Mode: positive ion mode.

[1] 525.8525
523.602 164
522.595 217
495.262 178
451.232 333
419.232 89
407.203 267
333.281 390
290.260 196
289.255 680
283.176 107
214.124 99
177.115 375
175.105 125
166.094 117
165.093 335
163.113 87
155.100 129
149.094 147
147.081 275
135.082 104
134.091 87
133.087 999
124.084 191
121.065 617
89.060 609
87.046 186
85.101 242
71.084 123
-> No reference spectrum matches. Formula: undetermined. Low-mass fragments fit 163.113 C11H15O+, 135.082 C9H11O+, 89.060 C4H9O2+, 85.101 C6H13+. Often a marker: 89.060 (polyethylene glycol unit); isomers are possible. Eluted at 7.9 min.

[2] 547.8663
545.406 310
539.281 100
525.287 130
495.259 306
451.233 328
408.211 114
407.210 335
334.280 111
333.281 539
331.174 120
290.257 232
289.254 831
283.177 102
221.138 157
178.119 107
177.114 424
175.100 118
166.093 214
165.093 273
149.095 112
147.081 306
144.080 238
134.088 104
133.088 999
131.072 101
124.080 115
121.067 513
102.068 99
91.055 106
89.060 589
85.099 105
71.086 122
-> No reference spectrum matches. Formula: undetermined. Low-mass fragments fit 165.093 C10H13O2+, 91.055 C7H7+, 89.060 C4H9O2+, 71.086 C5H11+. Often a marker: 89.060 (polyethylene glycol unit); isomers are possible. Eluted at 7.9 min.

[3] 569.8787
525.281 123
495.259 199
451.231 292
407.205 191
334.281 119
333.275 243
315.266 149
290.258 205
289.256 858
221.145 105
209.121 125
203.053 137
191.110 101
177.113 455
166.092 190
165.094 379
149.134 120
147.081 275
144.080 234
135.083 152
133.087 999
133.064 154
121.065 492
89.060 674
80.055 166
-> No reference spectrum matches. Formula: undetermined. Low-mass fragments fit 149.134 C11H17+, 89.060 C4H9O2+. Often a marker: 89.060 (polyethylene glycol unit); isomers are possible. Eluted at 7.9 min.

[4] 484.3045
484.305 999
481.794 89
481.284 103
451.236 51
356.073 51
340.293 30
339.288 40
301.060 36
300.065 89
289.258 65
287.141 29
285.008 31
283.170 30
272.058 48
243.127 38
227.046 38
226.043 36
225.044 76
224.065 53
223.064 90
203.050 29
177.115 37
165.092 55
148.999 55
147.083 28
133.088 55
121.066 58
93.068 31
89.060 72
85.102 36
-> Tentative composition C24H42N3O7+. This spectrum alone may not be enough to confirm it. Eluted at 7.9 min.

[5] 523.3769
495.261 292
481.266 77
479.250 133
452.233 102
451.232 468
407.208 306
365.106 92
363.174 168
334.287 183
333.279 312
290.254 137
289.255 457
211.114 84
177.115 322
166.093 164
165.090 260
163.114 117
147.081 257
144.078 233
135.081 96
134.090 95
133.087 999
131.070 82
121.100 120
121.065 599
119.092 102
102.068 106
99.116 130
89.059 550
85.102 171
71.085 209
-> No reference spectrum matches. Formula candidates: C29H51N2O6+ (60% of fragment height). Low-mass fragments fit 99.116 C7H15+, 89.059 C4H9O2+, 85.102 C6H13+. Often a marker: 89.059 (polyethylene glycol unit); isomers are possible. Eluted at 7.9 min.

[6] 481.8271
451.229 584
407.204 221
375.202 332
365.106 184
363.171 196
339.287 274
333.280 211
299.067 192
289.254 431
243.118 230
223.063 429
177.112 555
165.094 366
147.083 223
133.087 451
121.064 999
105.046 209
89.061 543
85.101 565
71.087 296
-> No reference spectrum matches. Formula: undetermined. Low-mass fragments fit 89.061 C4H9O2+, 85.101 C6H13+, 71.087 C5H11+. Often a marker: 89.061 (polyethylene glycol unit); isomers are possible. Eluted at 7.9 min.

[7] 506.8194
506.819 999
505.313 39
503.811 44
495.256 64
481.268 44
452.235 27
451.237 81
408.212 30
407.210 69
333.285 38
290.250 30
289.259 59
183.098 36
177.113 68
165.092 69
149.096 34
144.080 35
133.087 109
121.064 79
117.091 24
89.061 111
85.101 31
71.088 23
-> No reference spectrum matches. Formula: undetermined. Low-mass fragments fit 89.061 C4H9O2+, 85.101 C6H13+. Often a marker: 89.061 (polyethylene glycol unit); isomers are possible. Eluted at 7.9 min.

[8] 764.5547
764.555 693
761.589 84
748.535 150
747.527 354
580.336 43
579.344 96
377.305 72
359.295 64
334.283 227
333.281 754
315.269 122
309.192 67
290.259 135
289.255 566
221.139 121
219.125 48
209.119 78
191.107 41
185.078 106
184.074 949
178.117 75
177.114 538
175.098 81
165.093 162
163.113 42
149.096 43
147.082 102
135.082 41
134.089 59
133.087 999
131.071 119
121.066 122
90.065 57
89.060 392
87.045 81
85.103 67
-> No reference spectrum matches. Formula: undetermined. Mass differences fit NH3 to 747.527. Low-mass fragments fit 165.093 C10H13O2+, 89.060 C4H9O2+, 87.045 C4H7O2+, 85.103 C6H13+. Often a marker: 89.060 (polyethylene glycol unit); isomers are possible. Eluted at 8.0 min.

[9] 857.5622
857.564 999 C44H82NaO14+ (precursor)
855.620 14
854.612 23
853.610 21
837.586 7
836.579 7
334.284 16
333.281 21 C22H37O2+
290.260 13
289.254 13 C20H33O+
283.021 14
178.118 7
177.112 16 C8H17O4+
165.090 5 C8H14NaO2+
147.082 5 C10H11O+
133.087 35 C6H13O3+
121.066 5 C8H9O+
89.060 16 C4H9O2+
-> Likely formula C44H82O14 ([M+Na]+, ion C44H82NaO14+). This ion alone may not settle the call. Eluted at 8.0 min.

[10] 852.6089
852.608 975 C44H86NO14+ (precursor)
836.585 151
835.582 202 C44H83O14+ (NH3 lost)
576.505 44
575.508 77
377.307 106 C24H41O3+
334.283 196
333.281 707 C22H37O2+
316.274 44
315.268 82 C22H35O+
309.194 44
290.257 107
289.255 476 C20H33O+
283.020 46
265.166 101 C12H25O6+
255.161 41 C14H23O4+
235.135 43 C14H19O3+
221.139 152 C10H21O5+
219.123 42 C10H19O5+
211.133 43 C12H19O3+
209.119 113 C12H17O3+
191.110 65
177.113 500 C8H17O4+
175.097 102 C8H15O4+
165.092 151 C10H13O2+
149.097 60 C10H13O+
147.081 88 C10H11O+
134.090 48
133.086 999 C6H13O3+
131.071 136 C6H11O3+
121.065 95 C8H9O+
117.090 53 C6H13O2+
113.134 40 C8H17+
89.060 417 C4H9O2+
87.045 64 C4H7O2+
85.101 44 C6H13+
-> Likely formula C44H82O14 ([M+NH4]+, ion C44H86NO14+). Eluted at 8.0 min.

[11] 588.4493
588.452 90 C32H62NO8+ (precursor)
572.425 123
571.424 246 C32H59O8+ (NH3 lost)
404.234 62
403.235 445 C20H35O8+ (C12H27N lost)
377.304 53
334.286 150
333.280 611
290.257 168
289.254 653 C20H33O+
253.147 54
221.143 61
209.117 178 C12H17O3+
177.112 336
166.096 47
165.092 370 C10H13O2+
163.114 88 C11H15O+
149.098 78
147.081 199 C10H11O+
135.082 63
134.090 84
133.087 999
122.070 54
121.065 400 C8H9O+
113.134 53 C8H17+
99.117 42 C7H15+
93.068 43
89.061 460
85.102 83 C6H13+
-> Likely formula C32H58O8 ([M+NH4]+, ion C32H62NO8+). Eluted at 8.1 min.
Possible structures for C32H58O8 [M+NH4]+ (probability): CCCCCCCCCCCCc1ccc(OCCOCCOCCOCCOCCOCCOCCO)cc1: 53%; other: 47%

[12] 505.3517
505.353 999 C28H50NaO6+ (precursor)
502.380 23
138.050 79
137.057 26
136.053 312 C8H8O2+•
124.113 67
123.118 19 C9H15+
-> Likely formula C28H50O6 ([M+Na]+, ion C28H50NaO6+). This ion alone may not settle the call. Eluted at 8.1 min.

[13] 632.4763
632.477 225 C34H66NO9+ (precursor)
617.454 45
616.453 126
615.449 356 C34H63O9+ (NH3 lost)
448.262 94
447.260 260 C22H39O9+ (C12H27N lost)
377.306 106
334.286 221
333.281 941 C22H37O2+
315.269 86 C22H35O+
290.259 176
289.254 897 C20H33O+
253.145 43 C14H21O4+
221.139 128
209.118 195 C12H17O3+
191.108 61 C12H15O2+
178.117 54
177.114 434
175.100 48
167.107 48 C10H15O2+
166.097 69
165.092 350 C10H13O2+
163.113 74 C11H15O+
149.097 81 C10H13O+
147.082 200 C10H11O+
135.081 56 C9H11O+
134.089 77
133.086 999
131.072 42 C6H11O3+
121.066 332 C8H9O+
99.117 42 C7H15+
89.060 576
87.043 51
85.101 80 C6H13+
71.086 44 C5H11+
-> [M+NH4]+ of C34H62O9; a weak lead is CCCCCCCCc1ccc(OCCOCCOCCOCCOCCOCCOCCOCCOCCCC)cc1 or something close to it. Eluted at 8.1 min.

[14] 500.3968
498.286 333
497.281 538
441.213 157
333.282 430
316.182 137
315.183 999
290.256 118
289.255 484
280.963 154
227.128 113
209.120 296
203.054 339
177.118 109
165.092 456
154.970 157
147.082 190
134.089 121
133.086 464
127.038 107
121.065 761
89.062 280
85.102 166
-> Tentative composition C28H54NO6+. Eluted at 8.1 min.

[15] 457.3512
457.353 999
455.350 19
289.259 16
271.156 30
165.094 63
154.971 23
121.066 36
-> Tentative composition C24H50NaO6+. This ion alone may not settle the call. Eluted at 8.2 min.

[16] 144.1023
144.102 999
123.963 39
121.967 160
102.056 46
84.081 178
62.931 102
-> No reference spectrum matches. Formula: undetermined. Mass differences fit C3H6 to 102.056, C2H4O2 to 84.081. Low-mass fragments fit 102.056 C4H8NO2+, 84.081 C5H10N+. Often a marker: 84.081 (lysine or pipecolate immonium); isomers are possible. Eluted at 9.6 min.

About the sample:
Source given for the study: food metagenome
Mass spectrometer: maXis
Study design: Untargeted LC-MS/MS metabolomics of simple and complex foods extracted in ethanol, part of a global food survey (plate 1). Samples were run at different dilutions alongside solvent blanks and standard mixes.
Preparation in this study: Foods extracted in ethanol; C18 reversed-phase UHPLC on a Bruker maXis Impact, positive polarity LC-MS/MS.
This injection: method: C18 RP-UHPLC, positive mode, maXis Impact; extract: ethanol; material: food; dose: 1x dilution
Title: FOOD Project - Plate 1
